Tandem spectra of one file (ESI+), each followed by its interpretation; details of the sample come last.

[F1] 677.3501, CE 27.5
INTENSE, >25%: m/z 677.3505 [C34H54NaO12+ (precursor)]
MODERATE, 5-25%: m/z 81.0706 [C6H9+], 453.2096 [C21H34NaO9+], 67.0551 [C5H7+], 93.0704 [C7H9+], 465.2096 [C22H34NaO9+]
FAINT, <5%: m/z 79.0549 [C6H7+], 261.2214 [C18H29O+], 95.0861 [C7H11+], 61.0293 [C2H5O2+], 85.0291 [C4H5O2+], 97.0290 [C5H5O2+], 107.0860 [C8H11+], 91.0548 [C7H7+], 105.0704 [C8H9+], 121.1018 [C9H13+], 73.0292 [C3H5O2+], 69.0705 [C5H9+], 91.0396 [C3H7O3+], 149.1329 [C11H17+], 109.1015 [C8H13+], 69.0341 [C4H5O+]
Annotation: Best ion formula, uncertain: C34H54NaO12+.

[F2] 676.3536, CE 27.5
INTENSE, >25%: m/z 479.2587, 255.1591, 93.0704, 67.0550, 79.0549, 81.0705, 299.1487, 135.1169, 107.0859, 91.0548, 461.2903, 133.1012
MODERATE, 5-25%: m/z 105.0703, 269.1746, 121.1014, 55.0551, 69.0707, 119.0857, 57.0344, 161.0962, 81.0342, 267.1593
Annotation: Small ions: 135.1169 C10H15+, 133.1012 C10H13+, 121.1014 C9H13+, 119.0857 C9H11+, 107.0859 C8H11+, 105.0703 C8H9+, 93.0704 C7H9+, 91.0548 C7H7+.

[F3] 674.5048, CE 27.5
INTENSE, >25%: m/z 89.0603 [C4H9O2+], 133.0861 [C6H13O3+], 71.0863 [C5H11+], 57.0708 [C4H9+], 85.1018 [C6H13+], 177.1124 [C8H17O4+]
MODERATE, 5-25%: m/z 87.0447 [C4H7O2+], 59.0500 [C3H7O+], 184.0734, 459.2806 [C20H43O11+], 103.0759 [C5H11O2+], 99.1172 [C7H15+], 221.1387 [C10H21O5+]
FAINT, <5%: m/z 243.2322 [C15H31O2+], 131.0704 [C6H11O3+], 175.0966 [C8H15O4+], 141.1637, 199.2064, 73.0655, 117.0915, 125.0001, 674.5062 [C33H72NO12+ (precursor)]
Annotation: Tentatively CCCCCCCCCCCOCCOCCOCCOCCOCCOCCOCCOCCOCCOCCOCCO or a related isomer (C33H68O12, [M+NH4]+). Class: Organooxygen compounds.
Ranked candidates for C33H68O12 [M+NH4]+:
CCCCCCCCCCCOCCOCCOCCOCCOCCOCCOCCOCCOCCOCCOCCO (0.64)
other (0.36)

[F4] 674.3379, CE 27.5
INTENSE, >25%: m/z 133.1013 [C10H13+], 477.2447, 91.0548 [C7H7+], 299.1489 [C15H23O6+], 253.1435 [C14H21O4+], 105.0703 [C8H9+], 161.0962 [C11H13O+], 67.0550 [C5H7+]
MODERATE, 5-25%: m/z 81.0706 [C6H9+], 93.0704 [C7H9+], 55.0551 [C4H7+], 79.0549 [C6H7+], 459.2762 [C27H39O6+], 99.0082 [C4H3O3+], 151.1117 [C10H15O+], 119.0859 [C9H11+], 107.0859 [C8H11+], 179.1068 [C11H15O2+], 83.0862 [C6H11+], 143.0856 [C11H11+], 225.1121 [C12H17O4+], 57.0344 [C3H5O+]
Annotation: Best ion formula, uncertain: C32H52NO14+.

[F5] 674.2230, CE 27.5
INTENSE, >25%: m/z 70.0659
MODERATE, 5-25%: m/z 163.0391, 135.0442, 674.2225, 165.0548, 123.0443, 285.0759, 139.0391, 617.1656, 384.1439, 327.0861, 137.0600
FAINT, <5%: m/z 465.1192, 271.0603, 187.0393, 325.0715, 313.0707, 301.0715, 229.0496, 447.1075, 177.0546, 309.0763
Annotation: Small ions: 139.0391 C7H7O3+, 137.0600 C8H9O2+, 123.0443 C7H7O2+.

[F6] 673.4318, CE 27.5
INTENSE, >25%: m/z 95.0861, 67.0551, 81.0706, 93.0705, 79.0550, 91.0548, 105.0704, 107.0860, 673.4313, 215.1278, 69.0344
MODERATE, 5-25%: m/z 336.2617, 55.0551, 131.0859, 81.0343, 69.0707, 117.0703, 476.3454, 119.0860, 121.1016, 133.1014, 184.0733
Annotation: Small ions: 133.1014 C10H13+, 131.0859 C10H11+, 121.1016 C9H13+, 119.0860 C9H11+, 117.0703 C9H9+, 107.0860 C8H11+, 105.0704 C8H9+, 95.0861 C7H11+, 91.0548 C7H7+.

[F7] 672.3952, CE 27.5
INTENSE, >25%: m/z 475.3058 [C28H43O6+], 93.0705 [C7H9+], 79.0550 [C6H7+], 81.0706 [C6H9+], 281.1748 [C16H25O4+], 67.0551 [C5H7+]
MODERATE, 5-25%: m/z 91.0548 [C7H7+], 269.1750 [C15H25O4+], 105.0705 [C8H9+], 147.1169 [C11H15+], 95.0862 [C7H11+], 107.0859 [C8H11+], 149.1327 [C11H17+], 69.0707 [C5H9+], 119.0859 [C9H11+], 207.1375 [C13H19O2+], 171.1173 [C13H15+], 55.0552 [C4H7+], 95.0498 [C6H7O+], 121.1019 [C9H13+], 83.0864 [C6H11+], 117.0706 [C9H9+]
Annotation: Likely formula C34H54O12 ([M+NH4]+, ion C34H58NO12+).

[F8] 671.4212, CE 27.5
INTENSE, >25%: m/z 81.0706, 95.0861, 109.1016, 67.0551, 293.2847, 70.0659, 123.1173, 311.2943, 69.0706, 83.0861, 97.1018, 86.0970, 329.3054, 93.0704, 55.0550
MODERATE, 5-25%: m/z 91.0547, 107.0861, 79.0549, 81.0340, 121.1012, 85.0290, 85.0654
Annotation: Small ions: 123.1173 C9H15+, 121.1012 C9H13+, 109.1016 C8H13+, 107.0861 C8H11+, 97.1018 C7H13+, 95.0861 C7H11+, 93.0704 C7H9+, 91.0547 C7H7+, 86.0970 C5H12N+, 83.0861 C6H11+, 81.0340 C5H5O+.

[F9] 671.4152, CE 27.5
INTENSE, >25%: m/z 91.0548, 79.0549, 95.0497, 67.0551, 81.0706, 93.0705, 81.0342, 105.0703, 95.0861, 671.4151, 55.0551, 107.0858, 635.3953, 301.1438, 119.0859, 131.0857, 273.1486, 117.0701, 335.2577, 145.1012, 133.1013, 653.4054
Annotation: Precursor loses H2O to 653.4054, 2 H2O to 635.3953. Small ions: 145.1012 C11H13+, 133.1013 C10H13+, 131.0857 C10H11+, 119.0859 C9H11+, 117.0701 C9H9+, 107.0858 C8H11+, 105.0703 C8H9+, 95.0861 C7H11+, 95.0497 C6H7O+, 93.0705 C7H9+, 91.0548 C7H7+.

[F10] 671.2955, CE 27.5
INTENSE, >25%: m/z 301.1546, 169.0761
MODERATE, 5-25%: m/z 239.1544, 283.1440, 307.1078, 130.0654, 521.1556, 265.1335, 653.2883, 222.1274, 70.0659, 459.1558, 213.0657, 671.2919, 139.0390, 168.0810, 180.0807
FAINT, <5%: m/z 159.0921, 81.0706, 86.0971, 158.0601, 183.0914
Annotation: Small ions: 139.0390 C7H7O3+, 130.0654 C9H8N+. Formula candidates: C38H43N2O9+, score 0.15.

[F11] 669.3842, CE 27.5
INTENSE, >25%: m/z 81.0706 [C6H9+], 475.3061 [C28H43O6+], 67.0551 [C5H7+], 449.2899 [C26H41O6+], 79.0550 [C6H7+], 93.0705 [C7H9+], 91.0549 [C7H7+], 281.1750 [C16H25O4+], 81.0342 [C5H5O+], 105.0704 [C8H9+]
MODERATE, 5-25%: m/z 147.1168 [C11H15+], 95.0862 [C7H11+], 107.0860 [C8H11+], 55.0551 [C4H7+], 119.0858 [C9H11+], 207.1382 [C13H19O2+], 71.0499 [C4H7O+], 83.0498 [C5H7O+], 651.3749 [C35H55O11+ (loss of H2O)], 171.1169 [C13H15+], 133.1013 [C10H13+], 95.0499 [C6H7O+]
Annotation: Best ion formula, uncertain: C35H57O12+.

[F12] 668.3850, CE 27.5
INTENSE, >25%: m/z 229.1435 [C12H21O4+], 421.2587, 267.1592 [C15H23O4+], 67.0551 [C5H7+], 109.1016 [C8H13+], 81.0342 [C5H5O+]
MODERATE, 5-25%: m/z 81.0706 [C6H9+], 173.1175 [C9H17O3+], 91.0547 [C7H7+], 193.1221 [C12H17O2+], 83.0862 [C6H11+], 57.0344 [C3H5O+], 95.0497 [C6H7O+], 119.0859 [C9H11+], 93.0702 [C7H9+], 79.0549 [C6H7+], 105.0704 [C8H9+], 55.0551 [C4H7+], 95.0862 [C7H11+], 403.2482, 157.1007 [C12H13+], 107.0860 [C8H11+]
Annotation: Likely formula C31H54O14 ([M+NH4]+, ion C31H58NO14+).

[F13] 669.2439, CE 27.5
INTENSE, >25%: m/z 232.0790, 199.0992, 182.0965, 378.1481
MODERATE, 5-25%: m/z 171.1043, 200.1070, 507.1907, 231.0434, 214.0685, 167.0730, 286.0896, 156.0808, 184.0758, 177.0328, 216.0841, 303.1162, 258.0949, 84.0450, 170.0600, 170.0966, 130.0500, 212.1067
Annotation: Precursor loses C6H10O5 to 507.1907. Small ions: 170.0966 C12H12N+, 156.0808 C11H10N+, 130.0500 C5H8NO3+.

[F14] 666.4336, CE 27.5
INTENSE, >25%: m/z 184.0734 [C5H15NO4P+], 86.0971 [C5H12N+]
MODERATE, 5-25%: m/z 125.0001 [C2H6O4P+], 666.4326 [C33H65NO10P+ (precursor)], 60.0816 [C3H10N+]
FAINT, <5%: m/z 71.0737, 98.9847, 104.1074
Annotation: A weak lead: PC 25:1;O2, C33H64NO10P, [M+H]+.

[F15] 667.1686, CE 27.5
INTENSE, >25%: m/z 363.0898 [C12H20NaO11+], 667.1687 [C24H36NaO20+ (precursor)], 327.0684 [C12H16NaO9+]
MODERATE, 5-25%: m/z 136.0618, 187.0578 [C6H12NaO5+], 97.0288 [C5H5O2+], 345.0757 [C21H13O5+], 551.1537, 199.0208 [C6H8NaO6+]
FAINT, <5%: m/z 84.0814, 85.0290 [C4H5O2+], 71.0132 [C3H3O2+], 83.0497 [C5H7O+], 69.0342, 116.0711, 137.0656, 76.9808, 202.0116, 633.5904, 290.3237, 292.8907, 425.1044
Annotation: Tentatively CC1OC(O)C(OC2OC(C(=O)O)C(OC3OC(C)C(O)C(O)C3OC3OC(C(=O)O)=CC(O)C3O)C(O)C2O)C(O)C1O or a related isomer (C24H36O20, [M+Na]+). Class: Organooxygen compounds.
Ranked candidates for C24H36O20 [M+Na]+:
CC1OC(O)C(OC2OC(C(=O)O)C(OC3OC(C)C(O)C(O)C3OC3OC(C(=O)O)=CC(O)C3O)C(O)C2O)C(O)C1O (0.54)
CC1OC(O)C(OC2OC(C(=O)O)C(OC3OC(C)C(O)C(OC4OC(C(=O)O)=CC(O)C4O)C3O)C(O)C2O)C(O)C1O (0.06)
other (0.40)

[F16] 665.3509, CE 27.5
INTENSE, >25%: m/z 665.3509 [C33H54NaO12+ (precursor)]
MODERATE, 5-25%: m/z 453.2098 [C21H34NaO9+], 81.0706 [C6H9+], 93.0705 [C7H9+], 67.0551 [C5H7+]
FAINT, <5%: m/z 61.0293 [C2H5O2+], 79.0549 [C6H7+], 85.0290 [C4H5O2+], 149.1328 [C11H17+], 107.0861 [C8H11+], 97.0290 [C5H5O2+], 69.0343 [C4H5O+], 73.0292 [C3H5O2+], 91.0548 [C7H7+], 91.0396 [C3H7O3+], 95.0859 [C7H11+], 121.1015 [C9H13+], 243.0841 [C9H16NaO6+], 235.1305 [C12H20NaO3+], 69.0707 [C5H9+], 81.0341 [C5H5O+], 101.0238 [C4H5O3+]
Annotation: Likely formula C33H54O12 ([M+Na]+, ion C33H54NaO12+).

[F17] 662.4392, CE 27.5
INTENSE, >25%: m/z 521.4207 [C32H57O5+], 81.0706 [C6H9+]
MODERATE, 5-25%: m/z 67.0551 [C5H7+], 69.0707 [C5H9+], 55.0551 [C4H7+], 83.0862 [C6H11+], 95.0861 [C7H11+], 241.1799 [C14H25O3+], 93.0705 [C7H9+], 79.0549 [C6H7+], 149.1327 [C11H17+], 87.0447 [C4H7O2+], 107.0859 [C8H11+], 109.1015 [C8H13+], 167.1431 [C11H19O+], 91.0548 [C7H7+], 184.0735 [C5H15NO4P+], 97.1019 [C7H13+]
FAINT, <5%: m/z 121.1013 [C9H13+], 97.0654 [C6H9O+], 57.0708 [C4H9+], 111.0809 [C7H11O+]
Annotation: Best ion formula, uncertain: C34H65NO9P+.

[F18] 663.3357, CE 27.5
INTENSE, >25%: m/z 663.3345 [C33H52NaO12+ (precursor)]
MODERATE, 5-25%: m/z 67.0550 [C5H7+], 439.1931, 79.0549 [C6H7+], 465.2086, 93.0704 [C7H9+]
FAINT, <5%: m/z 85.0289 [C4H5O2+], 61.0293 [C2H5O2+], 97.0289 [C5H5O2+], 91.0395 [C3H7O3+], 91.0548 [C7H7+], 69.0342 [C4H5O+], 81.0342 [C5H5O+], 81.0704 [C6H9+], 135.1172 [C10H15+], 107.0860 [C8H11+], 95.0861 [C7H11+], 105.0705 [C8H9+], 73.0292 [C3H5O2+], 127.0394 [C6H7O3+], 109.1016 [C8H13+], 57.0342 [C3H5O+]
Annotation: Likely formula C33H52O12 ([M+Na]+, ion C33H52NaO12+).

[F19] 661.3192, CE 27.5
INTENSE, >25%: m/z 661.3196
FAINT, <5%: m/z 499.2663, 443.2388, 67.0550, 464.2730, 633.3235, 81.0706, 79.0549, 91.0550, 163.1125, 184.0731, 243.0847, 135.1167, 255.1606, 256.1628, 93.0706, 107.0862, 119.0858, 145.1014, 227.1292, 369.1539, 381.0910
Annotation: Precursor loses C6H10O5 to 499.2663. Small ions: 145.1014 C11H13+, 135.1167 C10H15+, 119.0858 C9H11+.

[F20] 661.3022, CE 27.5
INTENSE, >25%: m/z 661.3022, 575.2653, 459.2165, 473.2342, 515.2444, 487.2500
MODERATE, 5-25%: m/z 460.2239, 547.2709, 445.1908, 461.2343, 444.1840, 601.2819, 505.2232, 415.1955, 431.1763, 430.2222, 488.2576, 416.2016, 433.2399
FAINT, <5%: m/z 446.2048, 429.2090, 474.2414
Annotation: Precursor loses C6H10O4 to 515.2444. Formula candidates: C39H41N4O6+, score 0.09.

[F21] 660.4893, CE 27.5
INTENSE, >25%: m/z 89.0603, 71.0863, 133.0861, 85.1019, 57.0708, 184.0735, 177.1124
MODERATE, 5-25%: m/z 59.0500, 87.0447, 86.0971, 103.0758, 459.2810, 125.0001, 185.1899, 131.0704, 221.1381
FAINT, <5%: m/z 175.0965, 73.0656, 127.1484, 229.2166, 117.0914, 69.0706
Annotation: Small ions: 133.0861 C6H13O3+, 131.0704 C6H11O3+, 103.0758 C5H11O2+.

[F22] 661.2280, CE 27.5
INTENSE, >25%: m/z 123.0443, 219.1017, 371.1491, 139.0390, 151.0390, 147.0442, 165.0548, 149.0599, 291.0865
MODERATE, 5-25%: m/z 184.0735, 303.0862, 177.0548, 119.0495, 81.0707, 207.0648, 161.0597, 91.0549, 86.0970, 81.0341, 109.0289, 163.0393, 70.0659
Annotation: Small ions: 139.0390 C7H7O3+, 123.0443 C7H7O2+, 109.0289 C6H5O2+.

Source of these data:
Study organism: Tamarindus indica
Mass spectrometer: Q Exactive
Study: Reference metabolome of Tamarindus indica, several tissues, redundant spectra removed
